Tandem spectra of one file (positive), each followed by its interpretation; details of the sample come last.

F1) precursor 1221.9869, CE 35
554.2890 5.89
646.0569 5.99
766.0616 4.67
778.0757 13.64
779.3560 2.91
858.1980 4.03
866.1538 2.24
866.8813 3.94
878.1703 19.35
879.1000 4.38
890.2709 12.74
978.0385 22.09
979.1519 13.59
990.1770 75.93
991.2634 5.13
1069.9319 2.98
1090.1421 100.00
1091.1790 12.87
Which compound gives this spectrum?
Best ion formula, uncertain: C75H134N2O8P+. Much of the strong signal is not assigned to this ion. Retention time: 327 s.

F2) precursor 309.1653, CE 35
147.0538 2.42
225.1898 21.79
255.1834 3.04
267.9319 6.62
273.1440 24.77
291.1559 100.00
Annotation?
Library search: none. Formula candidates: C12H25N2O7+ (score 0.89, explains 49%). Top candidate: [M+H]+ of C12H24N2O7. Under C12H25N2O7+: peaks explained: 291.1559 C12H23N2O6+, 273.1440 C12H21N2O5+. Mass differences fit H2O to 291.1559, 2 H2O to 273.1440. Retention time: 630 s.

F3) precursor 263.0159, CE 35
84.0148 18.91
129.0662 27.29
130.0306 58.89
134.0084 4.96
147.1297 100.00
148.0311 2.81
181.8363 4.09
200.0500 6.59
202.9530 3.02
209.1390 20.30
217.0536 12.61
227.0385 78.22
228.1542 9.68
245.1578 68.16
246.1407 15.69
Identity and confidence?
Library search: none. No confident formula. Mass differences fit HCl to 227.0385. Retention time: 805 s.

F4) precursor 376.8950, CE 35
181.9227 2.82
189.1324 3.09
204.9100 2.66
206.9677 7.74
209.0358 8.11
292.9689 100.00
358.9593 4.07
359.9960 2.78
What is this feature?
Reads as inorganic or metal-containing ion. Retention time: 690 s.

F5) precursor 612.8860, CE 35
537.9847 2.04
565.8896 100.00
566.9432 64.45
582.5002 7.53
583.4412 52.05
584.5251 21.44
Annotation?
Reads as inorganic or metal-containing ion. The spectrum may be mixed. Retention time: 582 s.

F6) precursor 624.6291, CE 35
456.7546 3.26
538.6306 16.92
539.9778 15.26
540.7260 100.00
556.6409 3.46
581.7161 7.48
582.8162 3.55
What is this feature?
Reads as inorganic or metal-containing ion. Retention time: 660 s.

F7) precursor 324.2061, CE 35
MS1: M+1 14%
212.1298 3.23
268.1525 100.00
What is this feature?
The ion is C20H26N3O+. A better scan would help confirm this. Much of the strong signal is not assigned to this ion. Retention time: 1039 s.

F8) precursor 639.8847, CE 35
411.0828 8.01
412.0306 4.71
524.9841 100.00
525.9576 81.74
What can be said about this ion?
Reads as inorganic or metal-containing ion. Retention time: 570 s.

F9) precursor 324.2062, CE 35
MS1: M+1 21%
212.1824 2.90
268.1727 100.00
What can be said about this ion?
Best ion formula, uncertain: C20H26N3O+. A better scan would help confirm this. Much of the strong signal is not assigned to this ion. Retention time: 970 s.

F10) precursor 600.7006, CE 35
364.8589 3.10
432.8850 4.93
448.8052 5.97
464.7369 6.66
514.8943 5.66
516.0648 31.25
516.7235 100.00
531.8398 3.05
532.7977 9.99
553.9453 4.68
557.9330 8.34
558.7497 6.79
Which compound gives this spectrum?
Reads as inorganic or metal-containing ion. Retention time: 651 s.

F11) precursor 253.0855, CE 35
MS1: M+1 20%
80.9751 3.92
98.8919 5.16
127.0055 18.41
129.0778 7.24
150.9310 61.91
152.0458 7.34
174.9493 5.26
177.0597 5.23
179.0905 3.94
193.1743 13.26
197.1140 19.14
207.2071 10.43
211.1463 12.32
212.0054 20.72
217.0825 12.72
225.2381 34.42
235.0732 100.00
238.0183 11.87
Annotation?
Best ion formula, uncertain: C16H13O3+. Much of the strong signal is not assigned to this ion. Retention time: 316 s.

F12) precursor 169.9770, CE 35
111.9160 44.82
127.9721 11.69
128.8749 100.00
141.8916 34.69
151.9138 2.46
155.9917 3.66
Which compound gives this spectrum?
Reads as inorganic or metal-containing ion. The spectrum may be mixed. Retention time: 361 s.

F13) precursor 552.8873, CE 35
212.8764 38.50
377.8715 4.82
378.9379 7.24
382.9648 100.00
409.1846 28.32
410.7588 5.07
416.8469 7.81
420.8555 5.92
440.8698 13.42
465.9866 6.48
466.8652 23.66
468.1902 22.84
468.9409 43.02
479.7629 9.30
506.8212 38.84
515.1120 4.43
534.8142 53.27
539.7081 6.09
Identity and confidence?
Reads as inorganic or metal-containing ion. The spectrum may be mixed. Retention time: 688 s.

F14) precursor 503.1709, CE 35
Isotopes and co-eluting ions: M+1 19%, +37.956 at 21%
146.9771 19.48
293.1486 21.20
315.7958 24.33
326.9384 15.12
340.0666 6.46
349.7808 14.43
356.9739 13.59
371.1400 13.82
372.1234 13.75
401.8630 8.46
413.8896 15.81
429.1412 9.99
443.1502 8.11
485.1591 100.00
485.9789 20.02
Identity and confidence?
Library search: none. No confident formula. Mass differences fit H2O to 485.1591. Retention time: 698 s.

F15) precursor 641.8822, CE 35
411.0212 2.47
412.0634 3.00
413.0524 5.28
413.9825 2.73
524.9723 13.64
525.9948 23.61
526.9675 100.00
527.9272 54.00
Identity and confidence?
Reads as inorganic or metal-containing ion. The spectrum may be mixed. Retention time: 605 s.

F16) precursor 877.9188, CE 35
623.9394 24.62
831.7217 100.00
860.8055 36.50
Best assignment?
Reads as multiply charged ion. Another ion of the same compound would help confirm this. The spectrum may be mixed. Retention time: 718 s.

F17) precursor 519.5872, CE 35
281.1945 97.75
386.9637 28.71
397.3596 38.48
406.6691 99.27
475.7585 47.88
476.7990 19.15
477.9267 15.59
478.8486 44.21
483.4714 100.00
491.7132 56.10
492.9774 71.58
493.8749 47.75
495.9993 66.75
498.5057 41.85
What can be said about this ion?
Reads as inorganic or metal-containing ion. The spectrum may be mixed. Retention time: 401 s.

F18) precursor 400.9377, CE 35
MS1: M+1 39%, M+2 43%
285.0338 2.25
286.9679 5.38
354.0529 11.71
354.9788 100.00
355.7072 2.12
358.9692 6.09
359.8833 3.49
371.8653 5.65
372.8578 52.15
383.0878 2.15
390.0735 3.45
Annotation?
Reads as inorganic or metal-containing ion. Retention time: 578 s.

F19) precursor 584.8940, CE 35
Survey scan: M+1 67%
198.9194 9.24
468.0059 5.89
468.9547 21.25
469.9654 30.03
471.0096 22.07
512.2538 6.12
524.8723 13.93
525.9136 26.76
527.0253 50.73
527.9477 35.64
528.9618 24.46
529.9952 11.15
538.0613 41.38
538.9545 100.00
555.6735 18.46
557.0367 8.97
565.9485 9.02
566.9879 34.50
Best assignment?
Reads as inorganic or metal-containing ion. Retention time: 610 s.

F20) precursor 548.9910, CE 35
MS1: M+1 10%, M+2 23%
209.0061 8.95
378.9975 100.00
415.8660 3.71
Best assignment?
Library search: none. Formula candidates: C11H19O21P2+ (score 0.20, explains 81%). Retention time: 692 s.

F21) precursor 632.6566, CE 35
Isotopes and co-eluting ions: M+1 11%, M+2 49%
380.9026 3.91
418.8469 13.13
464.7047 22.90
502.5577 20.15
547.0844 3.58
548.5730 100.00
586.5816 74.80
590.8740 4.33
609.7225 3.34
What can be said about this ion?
Reads as inorganic or metal-containing ion. Retention time: 681 s.

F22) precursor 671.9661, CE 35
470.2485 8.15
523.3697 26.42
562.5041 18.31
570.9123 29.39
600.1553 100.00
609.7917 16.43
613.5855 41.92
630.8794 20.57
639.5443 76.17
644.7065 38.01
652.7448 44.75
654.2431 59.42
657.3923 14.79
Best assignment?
Reads as inorganic or metal-containing ion. Retention time: 470 s.

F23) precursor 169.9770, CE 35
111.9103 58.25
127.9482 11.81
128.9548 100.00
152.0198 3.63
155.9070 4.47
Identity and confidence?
Reads as inorganic or metal-containing ion. The spectrum may be mixed. Retention time: 333 s.

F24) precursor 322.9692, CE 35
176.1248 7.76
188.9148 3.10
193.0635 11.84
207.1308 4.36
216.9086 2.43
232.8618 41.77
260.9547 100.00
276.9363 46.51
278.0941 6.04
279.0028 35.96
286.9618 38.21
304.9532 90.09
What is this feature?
Reads as inorganic or metal-containing ion. Retention time: 977 s.

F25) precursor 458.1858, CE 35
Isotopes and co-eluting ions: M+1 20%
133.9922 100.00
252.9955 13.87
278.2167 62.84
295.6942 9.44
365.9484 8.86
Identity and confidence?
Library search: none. Formula candidates: C20H33N3O5PS+ (score 0.13, explains 78%). Retention time: 779 s.

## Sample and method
Listed for the study as a whole: Petroselinum crispum, blank sample
Instrument: LTQ-FT (Thermo Fisher Scientific)
Run details: tissue: root; organism: Petroselinum crispum; treatment: cultivation shelf grown; cultivar: Paramount
Study: LC-MS analysis of parsley
